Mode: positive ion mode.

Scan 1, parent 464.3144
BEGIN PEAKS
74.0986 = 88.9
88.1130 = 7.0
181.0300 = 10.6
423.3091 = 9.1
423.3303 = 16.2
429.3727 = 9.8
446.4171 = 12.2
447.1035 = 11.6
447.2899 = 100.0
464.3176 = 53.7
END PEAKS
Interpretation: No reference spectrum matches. No confident formula. Mass differences fit NH3 to 447.2899. By mass alone: 88.1130 C5H14N+. Observed at 3.7 min.

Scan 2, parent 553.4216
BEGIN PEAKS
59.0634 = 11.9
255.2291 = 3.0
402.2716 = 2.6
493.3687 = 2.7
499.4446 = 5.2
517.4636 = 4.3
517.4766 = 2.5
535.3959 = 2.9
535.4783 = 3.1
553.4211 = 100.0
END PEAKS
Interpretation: Ion formula probably C31H57N2O6+. Another ion of the same compound would help confirm this. Observed at 3.8 min.

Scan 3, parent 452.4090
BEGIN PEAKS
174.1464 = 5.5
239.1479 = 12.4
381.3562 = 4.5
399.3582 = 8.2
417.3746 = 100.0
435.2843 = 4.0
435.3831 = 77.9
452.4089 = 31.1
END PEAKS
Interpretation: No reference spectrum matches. Ranked ion formulas (unconfirmed): C28H54NO3+, score 0.81. If C28H54NO3+: peaks explained: 435.3831 C28H51O3+, 417.3746 C28H49O2+. Mass differences fit NH3 to 435.3831, H2O + NH3 to 417.3746. Observed at 4.0 min.

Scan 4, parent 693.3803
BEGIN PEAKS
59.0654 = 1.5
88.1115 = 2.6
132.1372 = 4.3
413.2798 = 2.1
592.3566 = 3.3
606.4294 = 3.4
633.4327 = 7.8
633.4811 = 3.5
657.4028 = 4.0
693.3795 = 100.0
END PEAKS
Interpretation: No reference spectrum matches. No confident formula. Mass differences fit HCl to 657.4028. By mass alone: 88.1115 C5H14N+. Observed at 3.7 min.

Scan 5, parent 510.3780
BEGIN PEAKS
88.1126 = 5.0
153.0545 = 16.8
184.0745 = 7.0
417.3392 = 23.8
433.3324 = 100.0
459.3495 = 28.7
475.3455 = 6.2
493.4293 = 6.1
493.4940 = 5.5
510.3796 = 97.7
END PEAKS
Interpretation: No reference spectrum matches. Ranked ion formulas (unconfirmed): C29H52NO6+, score 0.61. If C29H52NO6+: fragments: 475.3455 C29H47O5+, 433.3324 C27H45O4+, 417.3392 C27H45O3+, 153.0545 C8H9O3+, 88.1126 C5H14N+. Observed at 3.9 min.

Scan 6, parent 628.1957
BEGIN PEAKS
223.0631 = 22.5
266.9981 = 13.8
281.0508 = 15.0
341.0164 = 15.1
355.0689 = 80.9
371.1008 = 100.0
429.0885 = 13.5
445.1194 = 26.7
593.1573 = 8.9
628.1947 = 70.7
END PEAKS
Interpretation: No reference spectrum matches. Ranked ion formulas (unconfirmed): C30H34N3O10S+, score 0.14. Observed at 3.9 min.

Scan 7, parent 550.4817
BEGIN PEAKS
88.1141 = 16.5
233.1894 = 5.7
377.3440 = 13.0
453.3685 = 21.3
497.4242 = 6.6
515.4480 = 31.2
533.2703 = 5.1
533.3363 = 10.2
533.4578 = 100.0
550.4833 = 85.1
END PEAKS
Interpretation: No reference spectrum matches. Ranked ion formulas (unconfirmed): C34H64NO4+, score 0.83. If C34H64NO4+: peaks explained: 533.4578 C34H61O4+, 515.4480 C34H59O3+, 377.3440 C25H45O2+, 233.1894 C16H25O+. Mass differences fit NH3 to 533.4578, H2O + NH3 to 515.4480. Observed at 3.7 min.

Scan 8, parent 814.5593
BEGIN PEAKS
184.0737 = 12.3 C5H15NO4P+
778.5401 = 10.7 C44H77NO8P+ (loss of 2 H2O)
796.5481 = 32.5 C44H79NO9P+ (loss of H2O)
814.5571 = 100.0 C44H81NO10P+ precursor
END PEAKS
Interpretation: Ion formula probably C44H81NO10P+. Class: Glycerophospholipids. (p = 0.83). Observed at 3.8 min.

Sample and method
Run type: pooled QC
Project: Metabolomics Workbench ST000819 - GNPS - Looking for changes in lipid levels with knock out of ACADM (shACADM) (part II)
